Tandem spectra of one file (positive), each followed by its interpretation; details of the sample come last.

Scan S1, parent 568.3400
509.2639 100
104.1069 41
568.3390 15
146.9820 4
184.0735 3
C28H52NNaO7P+; most likely C28H52NO7P as [M+Na]+. No structure assigned. Likely class: Glycerophospholipids. Estimated probability 0.92. Observed at 7.3 min.
Peak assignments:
- 104.1069: C5H14NO+
- 146.9820: C2H5NaO4P+
- 509.2639: C25H43NaO7P+ loss of C3H9N
- 568.3390: C28H52NNaO7P+ (precursor)

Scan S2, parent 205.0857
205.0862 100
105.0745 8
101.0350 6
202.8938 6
Tentative composition C12H13O3+. A better scan would help confirm this. Observed at 6.8 min.

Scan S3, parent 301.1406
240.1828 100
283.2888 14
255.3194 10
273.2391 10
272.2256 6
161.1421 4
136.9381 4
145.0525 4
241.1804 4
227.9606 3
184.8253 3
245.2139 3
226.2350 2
Ion formula C16H22NaO4+; adduct and structure open. This ion alone may not settle the call. Much of the strong signal is not assigned to this ion. Observed at 7.0 min.

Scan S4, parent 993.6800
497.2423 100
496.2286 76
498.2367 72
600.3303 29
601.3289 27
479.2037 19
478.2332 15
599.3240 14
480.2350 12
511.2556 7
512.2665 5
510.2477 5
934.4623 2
Tentative composition C48H101N2O14P2+. What was isolated is the M+2 isotope of that ion. Estimated probability 0.74. Observed at 7.6 min.

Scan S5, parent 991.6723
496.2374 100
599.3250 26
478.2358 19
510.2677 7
Ion formula C48H101N2O14P2+; adduct and structure open. A better scan would help confirm this. Estimated probability 0.95. Observed at 7.5 min.
Peak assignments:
- 478.2358: C25H37NO6P+

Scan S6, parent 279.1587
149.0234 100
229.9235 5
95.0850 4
[M+H]+ of C16H22O4; a weak lead is Dibutyl phthalate, CCCCOC(=O)c1ccccc1C(=O)OCCCC or something close to it. Likely class: Benzene and substituted derivatives. Estimated probability 0.52. Observed at 7.4 min.
Peak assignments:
- 149.0234: C8H5O3+
Candidates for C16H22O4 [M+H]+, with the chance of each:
- Dibutyl phthalate, CCCCOC(=O)c1ccccc1C(=O)OCCCC, p=52%
- Diisobutyl phthalate, CC(C)COC(=O)c1ccccc1C(=O)OCC(C)C, p=7%
- MEHP, CCCCC(CC)COC(=O)c1ccccc1C(=O)O, p=5%
- none of these, p=36%

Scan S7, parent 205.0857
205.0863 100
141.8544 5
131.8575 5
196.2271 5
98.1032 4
Tentative composition C12H13O3+. Observed at 7.3 min.

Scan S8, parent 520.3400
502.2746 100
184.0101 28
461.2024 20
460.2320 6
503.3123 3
Ion formula C26H51NO7P+; adduct and structure open. A better scan would help confirm this. Much of the strong signal is not assigned to this ion. Observed at 7.3 min.

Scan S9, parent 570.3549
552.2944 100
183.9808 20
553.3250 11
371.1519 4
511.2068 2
Ion formula C30H53NO7P+; adduct and structure open. A better scan would help confirm this. Much of the strong signal is not assigned to this ion. Observed at 6.9 min.

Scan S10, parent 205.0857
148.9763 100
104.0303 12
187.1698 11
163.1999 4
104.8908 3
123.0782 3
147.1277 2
Tentative composition C12H13O3+. A better scan would help confirm this. Much of the strong signal is not assigned to this ion. Observed at 7.3 min.

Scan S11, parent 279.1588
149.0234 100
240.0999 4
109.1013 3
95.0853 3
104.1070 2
[M+H]+ of C16H22O4; a weak lead is Dibutyl phthalate, CCCCOC(=O)c1ccccc1C(=O)OCCCC or something close to it. Likely class: Benzene and substituted derivatives. Estimated probability 0.52. Observed at 6.9 min.
Peak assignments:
- 149.0234: C8H5O3+
Candidates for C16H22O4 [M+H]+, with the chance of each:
- Dibutyl phthalate, CCCCOC(=O)c1ccccc1C(=O)OCCCC, p=52%
- Diisobutyl phthalate, CC(C)COC(=O)c1ccccc1C(=O)OCC(C)C, p=7%
- MEHP, CCCCC(CC)COC(=O)c1ccccc1C(=O)O, p=5%
- none of these, p=36%

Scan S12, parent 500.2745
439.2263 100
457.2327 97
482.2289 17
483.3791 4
Ion formula C23H44NNaO7P+; adduct and structure open. A better scan would help confirm this. Observed at 7.0 min.

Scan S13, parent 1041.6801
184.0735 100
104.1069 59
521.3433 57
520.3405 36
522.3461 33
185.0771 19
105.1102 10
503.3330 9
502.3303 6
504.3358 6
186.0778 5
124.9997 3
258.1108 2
Tentative composition C52H101N2O14P2+. What was isolated is the M+2 isotope of that ion. Estimated probability 0.78. Observed at 6.9 min.

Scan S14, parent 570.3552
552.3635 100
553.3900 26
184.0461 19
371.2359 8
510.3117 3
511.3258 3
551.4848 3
Ion formula C30H53NO7P+; adduct and structure open. A better scan would help confirm this. Much of the strong signal is not assigned to this ion. Observed at 7.3 min.

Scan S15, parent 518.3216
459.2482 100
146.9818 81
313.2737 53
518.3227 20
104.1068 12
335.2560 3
Tentatively the lipid LPC 16:0 (C24H50NO7P, [M+Na]+). Estimated probability 0.64. Observed at 7.4 min.
Peak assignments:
- 104.1068: C5H14NO+
- 146.9818: C2H5NaO4P+
- 313.2737: C19H37O3+
- 459.2482: C21H41NaO7P+ loss of C3H9N
- 518.3227: C24H50NNaO7P+ (precursor)

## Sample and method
Organism: Homo sapiens
Instrument: LTQ Velos ETD
Study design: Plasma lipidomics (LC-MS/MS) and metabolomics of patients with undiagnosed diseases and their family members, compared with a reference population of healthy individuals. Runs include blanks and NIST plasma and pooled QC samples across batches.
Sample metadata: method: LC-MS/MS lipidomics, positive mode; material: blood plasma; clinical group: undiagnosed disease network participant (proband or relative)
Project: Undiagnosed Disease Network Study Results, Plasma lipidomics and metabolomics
